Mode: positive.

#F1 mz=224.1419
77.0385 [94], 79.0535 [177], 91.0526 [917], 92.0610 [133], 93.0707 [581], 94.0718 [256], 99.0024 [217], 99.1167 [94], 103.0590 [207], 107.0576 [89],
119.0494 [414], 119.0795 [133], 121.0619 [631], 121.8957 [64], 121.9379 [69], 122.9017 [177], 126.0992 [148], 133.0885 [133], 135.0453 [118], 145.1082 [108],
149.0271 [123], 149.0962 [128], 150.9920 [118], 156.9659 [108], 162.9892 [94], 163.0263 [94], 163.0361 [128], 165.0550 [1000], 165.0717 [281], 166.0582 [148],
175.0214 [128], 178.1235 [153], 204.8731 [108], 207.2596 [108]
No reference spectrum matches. Tentative formulas, best first: C11H18N3O2+, score 0.27. Low-mass fragments fit 99.1167 C7H15+, 93.0707 C7H9+. Retention 28 s.

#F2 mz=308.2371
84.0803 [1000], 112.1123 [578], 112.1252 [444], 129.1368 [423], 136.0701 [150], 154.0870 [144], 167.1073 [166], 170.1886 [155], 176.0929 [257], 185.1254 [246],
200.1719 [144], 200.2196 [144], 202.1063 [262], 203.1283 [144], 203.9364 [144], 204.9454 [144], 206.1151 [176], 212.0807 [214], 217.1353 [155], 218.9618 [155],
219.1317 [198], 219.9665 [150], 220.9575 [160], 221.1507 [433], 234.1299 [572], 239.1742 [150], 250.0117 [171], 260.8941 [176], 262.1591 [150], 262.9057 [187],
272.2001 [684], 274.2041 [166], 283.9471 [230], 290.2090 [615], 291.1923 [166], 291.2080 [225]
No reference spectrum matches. Formula: undetermined. Precursor loses NH3 to 291.2080. Low-mass fragments fit 170.1886 C11H24N+, 112.1123 C7H14N+, 84.0803 C5H10N+. Possible markers: 84.0803 (lysine or pipecolate immonium). Retention 31 s.

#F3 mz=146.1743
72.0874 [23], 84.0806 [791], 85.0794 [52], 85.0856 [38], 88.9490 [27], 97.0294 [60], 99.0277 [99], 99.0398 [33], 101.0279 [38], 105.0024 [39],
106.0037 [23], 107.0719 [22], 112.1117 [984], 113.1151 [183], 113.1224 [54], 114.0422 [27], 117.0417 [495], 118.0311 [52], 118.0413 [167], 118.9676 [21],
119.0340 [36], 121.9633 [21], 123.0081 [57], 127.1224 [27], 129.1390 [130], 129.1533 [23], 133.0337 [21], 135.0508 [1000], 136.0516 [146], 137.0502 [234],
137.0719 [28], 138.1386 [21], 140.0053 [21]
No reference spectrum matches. Formula: undetermined. Retention 34 s.

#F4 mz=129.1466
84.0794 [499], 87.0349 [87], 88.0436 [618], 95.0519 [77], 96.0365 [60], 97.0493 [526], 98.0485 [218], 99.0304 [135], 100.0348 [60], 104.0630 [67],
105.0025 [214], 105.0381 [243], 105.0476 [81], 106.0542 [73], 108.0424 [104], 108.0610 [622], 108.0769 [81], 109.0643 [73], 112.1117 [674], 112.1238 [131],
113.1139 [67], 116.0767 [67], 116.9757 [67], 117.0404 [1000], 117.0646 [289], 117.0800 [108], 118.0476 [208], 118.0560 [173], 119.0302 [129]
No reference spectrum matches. Formula: undetermined. Retention 35 s.

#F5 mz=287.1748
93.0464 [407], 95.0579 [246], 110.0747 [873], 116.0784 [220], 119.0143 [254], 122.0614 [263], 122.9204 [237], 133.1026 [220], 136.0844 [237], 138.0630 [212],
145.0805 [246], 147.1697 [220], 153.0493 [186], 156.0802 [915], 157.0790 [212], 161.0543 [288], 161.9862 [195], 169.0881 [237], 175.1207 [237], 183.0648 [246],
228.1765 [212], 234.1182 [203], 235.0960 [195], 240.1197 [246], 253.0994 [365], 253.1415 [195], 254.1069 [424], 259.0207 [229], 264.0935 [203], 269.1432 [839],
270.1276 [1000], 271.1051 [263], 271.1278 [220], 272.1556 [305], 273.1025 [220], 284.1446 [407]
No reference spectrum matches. Formula: undetermined. Retention 38 s.

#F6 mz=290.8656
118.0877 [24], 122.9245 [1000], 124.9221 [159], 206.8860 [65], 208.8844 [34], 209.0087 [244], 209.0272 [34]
Reads as inorganic or metal-containing ion. Retention 39 s.

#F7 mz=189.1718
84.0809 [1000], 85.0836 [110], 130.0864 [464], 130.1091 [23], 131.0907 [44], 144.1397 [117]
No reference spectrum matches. Tentative formulas, best first: C8H21N4O+, score 0.37. Low-mass fragments fit 84.0809 C5H10N+. Possible markers: 84.0809 (lysine or pipecolate immonium). Retention 39 s.

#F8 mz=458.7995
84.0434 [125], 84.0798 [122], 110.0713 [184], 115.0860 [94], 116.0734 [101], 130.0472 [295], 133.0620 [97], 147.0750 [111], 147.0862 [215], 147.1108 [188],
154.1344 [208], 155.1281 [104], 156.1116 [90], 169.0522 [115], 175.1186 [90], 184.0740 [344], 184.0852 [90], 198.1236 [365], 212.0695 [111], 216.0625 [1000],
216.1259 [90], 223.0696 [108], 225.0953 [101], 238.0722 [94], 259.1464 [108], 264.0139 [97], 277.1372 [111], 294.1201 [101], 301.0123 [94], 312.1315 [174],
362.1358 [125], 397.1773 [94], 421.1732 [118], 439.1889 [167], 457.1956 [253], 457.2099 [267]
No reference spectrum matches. Formula: undetermined. Low-mass fragments fit 147.0750 C5H11N2O3+, 115.0860 C5H11N2O+, 84.0798 C5H10N+. Retention 41 s.

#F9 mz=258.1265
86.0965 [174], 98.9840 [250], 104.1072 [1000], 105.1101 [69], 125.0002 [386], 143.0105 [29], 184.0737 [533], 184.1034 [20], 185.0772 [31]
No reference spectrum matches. Formula: undetermined. Low-mass fragments fit 104.1072 C5H14NO+, 86.0965 C5H12N+. Possible markers: 104.1072 (choline). Retention 42 s.

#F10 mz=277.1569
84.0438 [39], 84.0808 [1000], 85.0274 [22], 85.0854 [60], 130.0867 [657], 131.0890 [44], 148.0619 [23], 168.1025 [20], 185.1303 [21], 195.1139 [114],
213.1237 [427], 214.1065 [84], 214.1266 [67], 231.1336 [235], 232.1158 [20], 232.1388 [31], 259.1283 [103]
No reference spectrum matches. Tentative formulas, best first: C15H21N2O3+, score 0.83. If right, neutral C15H20N2O3, [M+H]+. Under C15H21N2O3+: assigned ions: 213.1237 C10H17N2O3+, 195.1139 C10H15N2O2+, 130.0867 C6H12NO2+, 84.0808 C5H10N+. Retention 43 s.

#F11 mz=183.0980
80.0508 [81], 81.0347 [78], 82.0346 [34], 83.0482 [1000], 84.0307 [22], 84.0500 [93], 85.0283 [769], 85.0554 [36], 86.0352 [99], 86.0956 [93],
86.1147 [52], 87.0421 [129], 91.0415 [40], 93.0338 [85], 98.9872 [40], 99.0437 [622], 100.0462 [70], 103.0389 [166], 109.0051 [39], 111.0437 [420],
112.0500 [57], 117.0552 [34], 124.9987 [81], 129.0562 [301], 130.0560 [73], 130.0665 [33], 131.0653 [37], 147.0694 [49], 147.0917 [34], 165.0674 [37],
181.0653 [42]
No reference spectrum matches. Tentative formulas, best first: C5H15N2O5+, score 0.16. Low-mass fragments fit 103.0389 C4H7O3+, 80.0508 C5H6N+. Retention 45 s.

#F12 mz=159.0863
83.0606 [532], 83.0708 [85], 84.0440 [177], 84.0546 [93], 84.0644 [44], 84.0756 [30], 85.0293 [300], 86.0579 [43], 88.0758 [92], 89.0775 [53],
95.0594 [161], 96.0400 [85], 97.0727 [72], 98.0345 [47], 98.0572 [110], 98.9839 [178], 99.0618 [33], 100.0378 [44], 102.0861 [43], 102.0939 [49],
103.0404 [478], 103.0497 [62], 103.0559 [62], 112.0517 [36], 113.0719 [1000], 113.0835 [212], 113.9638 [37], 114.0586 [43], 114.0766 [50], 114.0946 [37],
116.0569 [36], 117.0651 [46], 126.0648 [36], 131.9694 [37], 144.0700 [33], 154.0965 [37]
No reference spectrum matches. Formula: undetermined. Low-mass fragments fit 88.0758 C4H10NO+. Retention 45 s.

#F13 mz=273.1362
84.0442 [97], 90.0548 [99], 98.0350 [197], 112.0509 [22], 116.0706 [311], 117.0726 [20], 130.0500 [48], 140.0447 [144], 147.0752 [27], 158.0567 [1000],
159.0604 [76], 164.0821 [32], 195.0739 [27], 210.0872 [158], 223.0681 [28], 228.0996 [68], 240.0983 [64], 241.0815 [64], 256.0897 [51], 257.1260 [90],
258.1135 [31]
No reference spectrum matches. Formula: undetermined. Low-mass fragments fit 116.0706 C5H10NO2+, 90.0548 C3H8NO2+. Retention 46 s.

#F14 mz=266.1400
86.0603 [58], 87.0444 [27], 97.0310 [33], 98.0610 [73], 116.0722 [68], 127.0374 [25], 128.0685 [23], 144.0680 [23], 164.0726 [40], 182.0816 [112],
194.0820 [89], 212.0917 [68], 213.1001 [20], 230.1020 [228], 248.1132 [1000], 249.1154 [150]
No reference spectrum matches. Formula: undetermined. Low-mass fragments fit 116.0722 C5H10NO2+, 86.0603 C4H8NO+. Retention 48 s.

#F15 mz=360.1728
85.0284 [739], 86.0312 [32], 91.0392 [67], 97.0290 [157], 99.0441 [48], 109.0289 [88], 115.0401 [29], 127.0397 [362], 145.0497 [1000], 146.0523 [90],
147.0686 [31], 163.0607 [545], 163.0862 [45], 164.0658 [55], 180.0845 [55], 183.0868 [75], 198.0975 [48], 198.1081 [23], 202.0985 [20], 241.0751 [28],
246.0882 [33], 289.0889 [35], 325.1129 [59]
Best ion formula, uncertain: C16H26NO8+. The call may need more than this one scan. Retention 49 s.
Peaks: 198.0975: C6H16NO6+ loss of C10H10O2 | 183.0868: C6H15O6+ loss of C10H11NO2 | 163.0607: C6H11O5+ loss of C10H15NO3 | 145.0497: C6H9O4+ | 127.0397: C6H7O3+ | 109.0289: C6H5O2+ | 99.0441: C5H7O2+ | 97.0290: C5H5O2+ | 91.0392: C3H7O3+ | 85.0284: C4H5O2+

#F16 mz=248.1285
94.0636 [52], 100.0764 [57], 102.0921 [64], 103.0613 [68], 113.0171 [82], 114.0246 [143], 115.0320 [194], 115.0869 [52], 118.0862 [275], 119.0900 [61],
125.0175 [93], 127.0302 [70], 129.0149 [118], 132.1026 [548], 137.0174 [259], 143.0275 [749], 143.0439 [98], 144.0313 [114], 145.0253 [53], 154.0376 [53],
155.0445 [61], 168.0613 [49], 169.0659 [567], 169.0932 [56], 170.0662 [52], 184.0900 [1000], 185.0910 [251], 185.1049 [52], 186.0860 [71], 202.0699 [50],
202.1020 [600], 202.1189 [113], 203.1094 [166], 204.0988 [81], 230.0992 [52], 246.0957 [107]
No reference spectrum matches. Formula: undetermined. Low-mass fragments fit 118.0862 C5H12NO2+, 115.0869 C5H11N2O+. Retention 49 s.
